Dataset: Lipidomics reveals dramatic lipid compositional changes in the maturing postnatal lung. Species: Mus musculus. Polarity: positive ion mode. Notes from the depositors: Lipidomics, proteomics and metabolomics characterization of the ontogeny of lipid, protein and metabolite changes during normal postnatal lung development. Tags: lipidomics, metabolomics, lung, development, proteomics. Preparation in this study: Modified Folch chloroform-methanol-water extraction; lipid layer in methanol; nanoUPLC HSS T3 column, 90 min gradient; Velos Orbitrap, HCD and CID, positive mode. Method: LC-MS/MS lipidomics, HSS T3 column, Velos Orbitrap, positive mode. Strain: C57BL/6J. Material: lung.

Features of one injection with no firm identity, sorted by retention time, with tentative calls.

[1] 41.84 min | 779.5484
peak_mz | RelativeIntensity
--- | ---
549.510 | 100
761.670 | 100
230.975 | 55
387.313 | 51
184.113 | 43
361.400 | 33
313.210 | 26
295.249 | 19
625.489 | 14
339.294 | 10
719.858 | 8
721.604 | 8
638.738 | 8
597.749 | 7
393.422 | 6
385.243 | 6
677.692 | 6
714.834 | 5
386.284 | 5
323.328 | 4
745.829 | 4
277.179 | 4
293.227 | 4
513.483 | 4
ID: Likely the lipid PS 34:1 (C40H76NO10P, [M+NH4]+).

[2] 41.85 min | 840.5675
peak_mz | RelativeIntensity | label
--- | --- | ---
623.499 | 100 | 
313.271 | 20 | C19H37O3+
184.072 | 19 | C5H15NO4P+
91.054 | 12 | C7H7+
95.085 | 11 | C7H11+
131.085 | 9 | C10H11+
385.269 | 8 | 
93.069 | 8 | C7H9+
105.069 | 7 | C8H9+
109.100 | 6 | C8H13+
239.234 | 6 | C16H31O+
119.085 | 6 | C9H11+
133.100 | 6 | C10H13+
117.069 | 6 | C9H9+
159.116 | 6 | C12H15+
145.100 | 5 | C11H13+
97.101 | 4 | C7H13+
ID: C46H83NO10P+; most likely C46H82NO10P as [M+H]+. No structure assigned.

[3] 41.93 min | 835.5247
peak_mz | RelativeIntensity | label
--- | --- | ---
651.547 | 100 | C40H76O4P+
565.515 | 28 | C36H69O4+
183.993 | 24 | 
818.684 | 15 | 
623.473 | 11 | C37H68O5P+
549.447 | 10 | C34H61O5+
650.534 | 9 | 
695.556 | 7 | 
649.624 | 7 | 
576.502 | 7 | 
737.562 | 6 | 
547.530 | 5 | 
ID: Tentatively the lipid PI 34:2 (C43H79O13P, [M+H]+).

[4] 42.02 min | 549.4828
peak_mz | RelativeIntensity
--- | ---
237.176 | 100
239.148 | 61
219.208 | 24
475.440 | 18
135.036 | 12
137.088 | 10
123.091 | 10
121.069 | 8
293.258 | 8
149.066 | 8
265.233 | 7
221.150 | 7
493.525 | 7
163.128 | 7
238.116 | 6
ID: The ion is C35H65O4+. This scan alone may not settle the call. Much of the strong signal is not assigned to this ion.

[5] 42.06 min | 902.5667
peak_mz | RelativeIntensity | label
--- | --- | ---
286.997 | 100 | 
884.610 | 75 | 
844.630 | 60 | 
603.561 | 40 | 
741.679 | 29 | 
647.375 | 16 | 
885.567 | 14 | C47H84NO12P+•
184.035 | 12 | C8H8O5+•
625.623 | 12 | C44H81O+
731.392 | 12 | 
708.689 | 12 | 
663.630 | 10 | 
866.888 | 10 | 
628.440 | 10 | C34H62NO9+
842.432 | 10 | 
599.585 | 9 | 
813.705 | 9 | 
601.642 | 8 | 
857.276 | 8 | 
841.477 | 8 | 
839.334 | 8 | 
730.467 | 8 | 
470.365 | 7 | 
623.448 | 7 | C36H63O8+
313.285 | 7 | 
340.341 | 7 | 
642.559 | 6 | 
707.677 | 6 | 
ID: Ion formula probably C47H85NO13P+. This ion alone may not settle the call.

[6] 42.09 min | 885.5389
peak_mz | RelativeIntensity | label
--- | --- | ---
625.546 | 100 | 
700.555 | 88 | C44H77O4P+•
369.246 | 13 | C17H37O8+
699.586 | 9 | C45H79O5+
624.558 | 7 | 
313.264 | 4 | 
ID: Tentatively the lipid PI 38:5 (C47H81O13P, [M+H]+). This scan alone may not settle the call.

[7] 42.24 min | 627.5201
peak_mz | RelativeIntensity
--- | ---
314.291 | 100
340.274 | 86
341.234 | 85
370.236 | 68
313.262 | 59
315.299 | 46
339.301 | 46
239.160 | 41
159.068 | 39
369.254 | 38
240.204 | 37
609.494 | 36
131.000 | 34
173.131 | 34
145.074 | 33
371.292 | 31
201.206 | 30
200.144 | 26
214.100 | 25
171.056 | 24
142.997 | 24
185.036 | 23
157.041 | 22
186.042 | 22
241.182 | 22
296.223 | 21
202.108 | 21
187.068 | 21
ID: Fragments with one fitting formula: 173.131 C13H17+, 142.997 C5H3O5+. No confident formula. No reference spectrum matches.

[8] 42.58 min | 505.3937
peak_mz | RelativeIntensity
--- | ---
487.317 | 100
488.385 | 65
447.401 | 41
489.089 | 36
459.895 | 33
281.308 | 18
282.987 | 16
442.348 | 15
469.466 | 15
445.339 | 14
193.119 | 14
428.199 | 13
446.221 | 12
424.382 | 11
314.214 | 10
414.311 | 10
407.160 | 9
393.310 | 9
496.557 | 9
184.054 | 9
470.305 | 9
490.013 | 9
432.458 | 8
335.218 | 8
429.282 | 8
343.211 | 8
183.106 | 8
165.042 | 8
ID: Ion formula probably C30H53N2O4+. This scan alone may not settle the call. Much of the strong signal is not assigned to this ion.

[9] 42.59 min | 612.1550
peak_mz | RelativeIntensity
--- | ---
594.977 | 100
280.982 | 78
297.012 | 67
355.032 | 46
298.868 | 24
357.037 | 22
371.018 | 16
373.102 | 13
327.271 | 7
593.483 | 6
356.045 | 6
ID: Likely siloxane background ion. This scan alone may not settle the call.

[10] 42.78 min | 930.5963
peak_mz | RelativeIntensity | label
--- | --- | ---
625.514 | 100 | 
339.287 | 38 | C21H39O3+
286.989 | 37 | 
95.085 | 9 | C7H11+
91.054 | 7 | C7H7+
119.085 | 6 | C9H11+
203.178 | 6 | C15H23+
287.992 | 5 | 
313.272 | 5 | C19H37O3+
121.101 | 5 | C9H13+
109.101 | 5 | C8H13+
265.251 | 5 | C18H33O+
135.116 | 5 | C10H15+
93.069 | 5 | C7H9+
131.085 | 4 | C10H11+
ID: Tentatively the lipid PI 40:5 (C49H85O13P, [M+NH4]+).

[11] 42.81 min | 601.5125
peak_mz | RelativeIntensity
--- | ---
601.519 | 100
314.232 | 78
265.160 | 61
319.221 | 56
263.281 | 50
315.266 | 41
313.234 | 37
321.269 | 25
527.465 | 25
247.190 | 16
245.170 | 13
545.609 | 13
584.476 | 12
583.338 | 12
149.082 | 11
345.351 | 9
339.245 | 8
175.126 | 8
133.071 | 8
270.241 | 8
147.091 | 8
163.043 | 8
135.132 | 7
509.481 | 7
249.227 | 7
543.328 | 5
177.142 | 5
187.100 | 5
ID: Ion formula probably C39H69O4+. This scan alone may not settle the call. Much of the strong signal is not assigned to this ion.

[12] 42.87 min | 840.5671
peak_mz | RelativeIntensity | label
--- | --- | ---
623.499 | 100 | 
184.072 | 69 | C5H15NO4P+
313.272 | 21 | C19H37O3+
385.271 | 11 | 
91.054 | 9 | C7H7+
131.085 | 9 | C10H11+
95.085 | 9 | C7H11+
109.100 | 7 | C8H13+
93.069 | 7 | C7H9+
239.235 | 7 | C16H31O+
119.085 | 7 | C9H11+
105.069 | 7 | C8H9+
117.069 | 7 | C9H9+
107.085 | 6 | C8H11+
145.100 | 6 | C11H13+
159.115 | 5 | C12H15+
121.100 | 4 | C9H13+
ID: C46H83NO10P+; most likely C46H82NO10P as [M+H]+. No structure assigned.

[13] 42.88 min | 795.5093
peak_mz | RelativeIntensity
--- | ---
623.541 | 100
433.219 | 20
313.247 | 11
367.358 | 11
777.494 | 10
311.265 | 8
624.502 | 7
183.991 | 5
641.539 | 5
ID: The ion is C44H76O10P+. This scan alone may not settle the call.

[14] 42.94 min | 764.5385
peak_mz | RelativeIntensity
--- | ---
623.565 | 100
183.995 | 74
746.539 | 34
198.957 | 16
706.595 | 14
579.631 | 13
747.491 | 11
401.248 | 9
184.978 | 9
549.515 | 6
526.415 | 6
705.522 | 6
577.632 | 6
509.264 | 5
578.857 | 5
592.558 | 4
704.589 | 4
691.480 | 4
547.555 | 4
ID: Ion formula probably C40H79NO10P+.

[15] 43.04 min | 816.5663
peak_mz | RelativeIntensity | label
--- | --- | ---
184.072 | 100 | C5H15NO4P+
313.272 | 20 | C19H37O3+
599.498 | 18 | C39H67O4+
185.076 | 8 | 
ID: Likely the lipid PS 38:2 (C44H82NO10P, [M+H]+).

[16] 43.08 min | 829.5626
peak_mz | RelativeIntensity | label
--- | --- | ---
184.066 | 100 | 
742.471 | 85 | C40H71O10P+•
811.551 | 71 | C44H80N2O9P+
612.562 | 61 | 
599.573 | 53 | C41H75O2+
770.706 | 41 | 
644.777 | 31 | 
771.486 | 23 | C40H72N2O10P+
185.153 | 21 | C11H21O2+
611.703 | 19 | 
231.025 | 18 | 
731.544 | 12 | 
741.631 | 12 | 
675.479 | 10 | 
719.242 | 10 | 
643.545 | 10 | C38H75O7+
769.557 | 10 | 
812.558 | 9 | 
589.403 | 9 | 
808.578 | 8 | 
418.291 | 8 | C25H40NO4+
761.861 | 8 | 
702.560 | 7 | C43H76NO6+
536.366 | 6 | C27H55NO7P+
677.421 | 6 | 
486.535 | 6 | 
569.277 | 6 | 
579.460 | 6 | 
ID: Ion formula probably C44H82N2O10P+. This scan alone may not settle the call.

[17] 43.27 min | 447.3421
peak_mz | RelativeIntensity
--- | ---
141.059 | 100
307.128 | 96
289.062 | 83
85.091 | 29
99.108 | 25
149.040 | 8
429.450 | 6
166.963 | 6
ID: Ion formula probably C28H47O4+. This scan alone may not settle the call. Much of the strong signal is not assigned to this ion.

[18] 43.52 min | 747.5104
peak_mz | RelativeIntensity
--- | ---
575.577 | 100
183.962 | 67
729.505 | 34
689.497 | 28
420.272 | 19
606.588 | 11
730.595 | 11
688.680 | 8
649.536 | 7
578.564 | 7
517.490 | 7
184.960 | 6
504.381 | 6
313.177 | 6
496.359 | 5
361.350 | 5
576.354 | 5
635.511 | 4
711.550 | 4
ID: Ion formula probably C40H76O10P+. This scan alone may not settle the call.

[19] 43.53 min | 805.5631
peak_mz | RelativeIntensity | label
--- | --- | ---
183.991 | 100 | C7H5O4P+•
787.643 | 66 | 
633.568 | 37 | 
575.506 | 36 | 
339.394 | 26 | 
185.069 | 24 | 
576.565 | 17 | C38H74NO2+
231.017 | 15 | 
387.343 | 15 | C23H47O4+
620.656 | 15 | 
745.497 | 14 | C40H74O10P+
708.616 | 14 | 
788.597 | 13 | 
632.498 | 10 | C35H71NO6P+
786.792 | 8 | 
545.372 | 8 | 
451.246 | 7 | 
602.699 | 7 | 
525.162 | 6 | 
549.189 | 6 | 
631.494 | 6 | 
731.558 | 6 | 
769.480 | 5 | 
746.571 | 5 | 
186.039 | 5 | C7H8NO5+
600.539 | 5 | 
621.590 | 5 | C39H77N2O3+
762.607 | 5 | 
ID: Tentatively the lipid PS 36:2 (C42H78NO10P, [M+NH4]+).
